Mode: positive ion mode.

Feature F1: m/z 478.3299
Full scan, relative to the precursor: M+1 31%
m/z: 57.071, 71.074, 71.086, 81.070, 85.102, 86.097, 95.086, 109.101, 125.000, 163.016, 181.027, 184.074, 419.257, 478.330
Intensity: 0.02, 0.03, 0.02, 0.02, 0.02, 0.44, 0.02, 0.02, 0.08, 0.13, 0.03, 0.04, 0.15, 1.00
annotation: -, -, C5H11+, -, -, C5H12N+, C7H11+, -, C2H6O4P+, C5H8O4P+, C5H10O5P+, C5H15NO4P+, C21H40O6P+ (loss of C3H9N), precursor
Call: Likely the lipid LPC 16:0 (C24H50NO7P, [M+H-H2O]+). It comes off at 3.1 min.

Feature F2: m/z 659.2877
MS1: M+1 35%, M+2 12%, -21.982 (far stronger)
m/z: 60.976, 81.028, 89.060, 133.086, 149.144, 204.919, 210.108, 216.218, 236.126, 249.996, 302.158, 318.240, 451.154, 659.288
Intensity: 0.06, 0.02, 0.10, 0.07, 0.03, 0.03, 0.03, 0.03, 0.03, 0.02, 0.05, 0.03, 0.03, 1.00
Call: Tentative composition C33H50NaO8P2+. This ion alone may not settle the call. It comes off at 3.1 min.

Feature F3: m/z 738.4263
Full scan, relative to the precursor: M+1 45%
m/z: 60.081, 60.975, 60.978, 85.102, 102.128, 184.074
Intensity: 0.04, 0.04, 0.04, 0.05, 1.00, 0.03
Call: Candidate ion formulas, none certain: C35H64NO15+, score 0.35. Low-mass fragments fit 102.128 C6H16N+. It comes off at 3.1 min.

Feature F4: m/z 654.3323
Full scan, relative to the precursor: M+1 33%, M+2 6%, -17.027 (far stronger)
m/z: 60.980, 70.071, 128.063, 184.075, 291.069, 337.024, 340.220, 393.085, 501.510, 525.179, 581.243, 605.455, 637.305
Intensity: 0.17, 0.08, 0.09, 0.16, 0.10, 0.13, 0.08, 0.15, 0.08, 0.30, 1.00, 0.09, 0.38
annotation: -, -, -, C5H15NO4P+, -, C11H15O8P2+, -, -, -, -, C29H43O8P2+ (loss of C4H11N), -, C33H51O8P2+ (loss of NH3)
Call: Tentative composition C33H54NO8P2+. It comes off at 3.1 min.
Ranked candidates for C33H50O8P2 [M+NH4]+: CC(C)(C)c1ccc(OP2(=O)OCC3(CO2)COP(=O)(Oc2ccc(C(C)(C)C)cc2C(C)(C)C)OC3)c(C(C)(C)C)c1 (33%); not listed (67%)

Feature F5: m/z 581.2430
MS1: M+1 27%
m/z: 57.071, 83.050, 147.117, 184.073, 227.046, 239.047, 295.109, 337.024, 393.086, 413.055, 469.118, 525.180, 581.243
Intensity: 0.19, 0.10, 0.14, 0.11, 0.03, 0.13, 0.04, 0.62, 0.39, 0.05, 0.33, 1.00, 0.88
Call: Low-mass fragments fit 147.117 C11H15+, 83.050 C5H7O+, 57.071 C4H9+. It comes off at 3.1 min.

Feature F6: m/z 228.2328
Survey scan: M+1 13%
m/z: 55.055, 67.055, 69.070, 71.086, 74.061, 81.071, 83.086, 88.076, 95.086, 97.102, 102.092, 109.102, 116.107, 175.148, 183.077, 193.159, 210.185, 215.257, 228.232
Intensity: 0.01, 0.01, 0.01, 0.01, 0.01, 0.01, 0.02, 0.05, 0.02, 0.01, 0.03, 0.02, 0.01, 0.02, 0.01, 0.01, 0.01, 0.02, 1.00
annotation: C4H7+, C5H7+, C5H9+, C5H11+, C3H8NO+, C6H9+, C6H11+, C4H10NO+, C7H11+, C7H13+, C5H12NO+, C8H13+, C6H14NO+, -, -, -, -, -, precursor
Call: [M+H]+ of C14H29NO; probably Tetradecanamide, CCCCCCCCCCCCCC(N)=O or a near isomer. It comes off at 3.0 min.
Ranked candidates for C14H29NO [M+H]+: Tetradecanamide, CCCCCCCCCCCCCC(N)=O (70%); not listed (30%)

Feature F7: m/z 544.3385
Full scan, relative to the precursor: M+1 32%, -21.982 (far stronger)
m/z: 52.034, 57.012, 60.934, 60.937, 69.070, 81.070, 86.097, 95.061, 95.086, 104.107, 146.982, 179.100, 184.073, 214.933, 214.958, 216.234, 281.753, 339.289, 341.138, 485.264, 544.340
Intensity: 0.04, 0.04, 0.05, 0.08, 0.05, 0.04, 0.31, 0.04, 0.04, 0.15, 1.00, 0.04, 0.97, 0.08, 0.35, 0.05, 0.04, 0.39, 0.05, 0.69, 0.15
annotation: -, -, -, -, C5H9+, C6H9+, C5H12N+, -, C7H11+, C5H14NO+, C2H5NaO4P+, -, -, -, -, -, -, -, -, C23H43NaO7P+ (loss of C3H9N), precursor
Call: Tentative composition C26H52NNaO7P+. Class: Glycerophospholipids. It comes off at 3.1 min.

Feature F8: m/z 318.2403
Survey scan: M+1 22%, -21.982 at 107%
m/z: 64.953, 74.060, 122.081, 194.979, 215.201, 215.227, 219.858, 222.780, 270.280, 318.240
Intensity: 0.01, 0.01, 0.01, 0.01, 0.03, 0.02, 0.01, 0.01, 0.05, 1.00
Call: The ion is C18H33NNaO2+. This ion alone may not settle the call. It comes off at 3.1 min.

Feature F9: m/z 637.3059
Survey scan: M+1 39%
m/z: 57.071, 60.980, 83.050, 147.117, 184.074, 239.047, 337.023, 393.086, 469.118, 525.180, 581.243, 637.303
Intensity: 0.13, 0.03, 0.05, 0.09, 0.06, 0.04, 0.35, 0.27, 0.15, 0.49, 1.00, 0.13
annotation: C4H9+, -, C5H7O+, C11H15+, -, C11H12O4P+, -, C15H23O8P2+, C21H27O8P2+, C25H35O8P2+, C29H43O8P2+ (loss of C4H8), precursor
Call: [M+H]+ of C33H50O8P2; best candidate, uncertain: CC(C)(C)c1ccc(OP2(=O)OCC3(CO2)COP(=O)(Oc2ccc(C(C)(C)C)cc2C(C)(C)C)OC3)c(C(C)(C)C)c1. It comes off at 3.1 min.
Ranked candidates for C33H50O8P2 [M+H]+: CC(C)(C)c1ccc(OP2(=O)OCC3(CO2)COP(=O)(Oc2ccc(C(C)(C)C)cc2C(C)(C)C)OC3)c(C(C)(C)C)c1 (65%); not listed (35%)

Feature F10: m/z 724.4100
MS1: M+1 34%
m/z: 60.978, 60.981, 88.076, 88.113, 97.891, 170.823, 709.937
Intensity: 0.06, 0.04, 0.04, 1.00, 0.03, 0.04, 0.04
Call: Candidate ion formulas, none certain: C34H62NO15+, score 0.15. Low-mass fragments fit 88.113 C5H14N+. It comes off at 3.1 min.

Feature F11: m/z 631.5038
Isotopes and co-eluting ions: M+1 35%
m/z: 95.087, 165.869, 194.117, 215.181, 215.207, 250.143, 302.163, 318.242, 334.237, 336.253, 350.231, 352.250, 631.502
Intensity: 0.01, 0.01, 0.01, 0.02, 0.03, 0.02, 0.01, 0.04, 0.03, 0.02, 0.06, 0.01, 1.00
annotation: -, -, C9H17NNaO2+, C16H23+, -, C12H21NNaO3+, -, C18H33NNaO2+, C18H33NNaO3+, C18H35NNaO3+, C18H33NNaO4+, C20H34NO4+, precursor
Call: Tentative composition C36H68N2NaO5+. It comes off at 3.0 min.

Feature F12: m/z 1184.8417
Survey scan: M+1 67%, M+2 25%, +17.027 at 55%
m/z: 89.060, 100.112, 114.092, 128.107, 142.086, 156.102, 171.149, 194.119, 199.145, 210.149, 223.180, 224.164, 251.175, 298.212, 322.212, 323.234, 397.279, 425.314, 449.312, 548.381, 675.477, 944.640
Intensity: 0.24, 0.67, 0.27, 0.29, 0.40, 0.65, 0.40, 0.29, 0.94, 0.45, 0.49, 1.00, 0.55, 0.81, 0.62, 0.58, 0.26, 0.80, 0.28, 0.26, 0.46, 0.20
annotation: -, C6H14N+, C6H12NO+, C7H14NO+, C7H12NO2+, -, C9H19N2O+, C11H16NO2+, C10H19N2O2+, C12H20NO2+, C11H21N5+•, C11H20N4O+•, C12H21N5O+•, -, -, C18H31N2O3+, -, -, -, -, -, -
Call: Tentatively CC=CCC(C)C=C1C(=O)NC(CC)C(=O)N(C)CC(=O)N(C)C(CC(C)C)C(=O)NC(C(C)C)C(=O)N(C)C(CC(C)C)C(=O)NC(C)C(=O)NC(C)C(=O)N(C)C(CC(C)C)C(=O)N(C)C(CC(C)C)C(=O)N(C)C(C(C)C)C(=O)N1C or a related isomer (C62H109N11O11, [M+H]+). It comes off at 3.1 min.
Ranked candidates: CC=CCC(C)C=C1C(=O)NC(CC)C(=O)N(C)CC(=O)N(C)C(CC(C)C)C(=O)NC(C(C)C)C(=O)N(C)C(CC(C)C)C(=O)NC(C)C(=O)NC(C)C(=O)N(C)C(CC(C)C)C(=O)N(C)C(CC(C)C)C(=O)N(C)C(C(C)C)C(=O)N1C as [M+H]+ (21%); CC=CCC(C)C1CC(C)C2C(=O)N(C)C1C(=O)NC(CC)C(=O)N(C)CC(=O)N(C)C(CC(C)C)C(=O)NC(C(C)C)C(=O)N(C)C(CC(C)C)C(=O)NC(C)C(=O)NC(C)C(=O)N(C)C(CC(C)C)C(=O)N(C)C(CC(C)C)C(=O)N2C as [M+H]+ (5%); Isocyclosporin A, CC=CCC(C)C1OC(=O)C(C(C)C)N(C)C(=O)C(CC(C)C)N(C)C(=O)C(CC(C)C)N(C)C(=O)C(C)NC(=O)C(C)NC(=O)C(CC(C)C)N(C)C(=O)C(C(C)C)NC(=O)C(CC(C)C)N(C)C(=O)CN(C)C(=O)C(CC)NC(=O)C1NC as [M+H-H2O]+ (3%); not listed (71%)

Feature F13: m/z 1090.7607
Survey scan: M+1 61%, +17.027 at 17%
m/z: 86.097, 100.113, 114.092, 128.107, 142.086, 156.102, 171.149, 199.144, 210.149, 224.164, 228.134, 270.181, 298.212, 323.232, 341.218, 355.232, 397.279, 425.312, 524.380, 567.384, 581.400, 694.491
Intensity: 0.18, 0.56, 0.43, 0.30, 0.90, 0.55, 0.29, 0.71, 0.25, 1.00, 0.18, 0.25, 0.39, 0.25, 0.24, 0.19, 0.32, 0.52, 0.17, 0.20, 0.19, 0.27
annotation: C5H12N+, C6H14N+, C6H12NO+, C7H14NO+, C7H12NO2+, C8H14NO2+, -, C10H19N2O2+, C12H20NO2+, C11H20N4O+•, -, C11H22N6O2+•, C11H24N9O+, C14H27N8O+, -, -, -, -, -, -, -, -
Call: C55H100N11O11+; most likely C55H99N11O11 as [M+H]+. No structure assigned. It comes off at 3.0 min.
Ranked candidates for C55H99N11O11 [M+H]+: CCC1NC(=O)CN(C)C(=O)C(C(C)C)N(C)C(=O)C(CC(C)C)N(C)C(=O)C(CC(C)C)N(C)C(=O)C(C)NC(=O)C(C)NC(=O)C(CC(C)C)N(C)C(=O)C(C(C)C)NC(=O)C(CC(C)C)N(C)C(=O)CN(C)C1=O (17%); not listed (83%)

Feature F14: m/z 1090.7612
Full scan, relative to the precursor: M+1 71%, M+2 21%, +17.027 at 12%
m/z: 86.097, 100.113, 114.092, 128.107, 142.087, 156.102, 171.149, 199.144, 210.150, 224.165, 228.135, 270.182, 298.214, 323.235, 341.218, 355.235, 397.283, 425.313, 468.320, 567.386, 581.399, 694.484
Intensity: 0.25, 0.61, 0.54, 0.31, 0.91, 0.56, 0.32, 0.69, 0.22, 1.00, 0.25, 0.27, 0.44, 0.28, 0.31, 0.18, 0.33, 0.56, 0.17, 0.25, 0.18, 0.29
annotation: C5H12N+, C6H14N+, C6H12NO+, C7H14NO+, C7H12NO2+, C8H14NO2+, C9H19N2O+, C10H19N2O2+, C12H20NO2+, C13H22NO2+, C10H18N3O3+, C13H24N3O3+, C15H28N3O3+, C18H31N2O3+, -, -, -, -, -, -, -, -
Call: C55H100N11O11+; most likely C55H99N11O11 as [M+H]+. No structure assigned. It comes off at 3.1 min.
Ranked candidates for C55H99N11O11 [M+H]+: CCC1NC(=O)CN(C)C(=O)C(C(C)C)N(C)C(=O)C(CC(C)C)N(C)C(=O)C(CC(C)C)N(C)C(=O)C(C)NC(=O)C(C)NC(=O)C(CC(C)C)N(C)C(=O)C(C(C)C)NC(=O)C(CC(C)C)N(C)C(=O)CN(C)C1=O (17%); not listed (83%)

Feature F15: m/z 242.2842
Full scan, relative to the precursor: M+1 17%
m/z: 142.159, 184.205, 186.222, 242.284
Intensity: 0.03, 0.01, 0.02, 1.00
annotation: C9H20N+, -, C12H28N+ (loss of C4H8), precursor
Call: [M]+ of C16H36N; probably Tetrabutylammonium, CCCC[N+](CCCC)(CCCC)CCCC or a near isomer. It comes off at 3.1 min.
Ranked candidates for C16H36N [M]+: Tetrabutylammonium, CCCC[N+](CCCC)(CCCC)CCCC (48%); not listed (52%)

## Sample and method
Organism or sample type: Mus musculus
Instrument: Thermo Q Exactive HF-X Orbitrap
Material: liver
Extract: water/methanol/MTBE liquid-liquid partition
Strain: C57BL/6J
Genotype: wild type
Method: reversed phase C18 lipidomics, positive/negative switching
Sample metadata: chromatography: Reversed phase; Acquity BEH C18 (100 x 2.1mm, 1.7um)
Dataset: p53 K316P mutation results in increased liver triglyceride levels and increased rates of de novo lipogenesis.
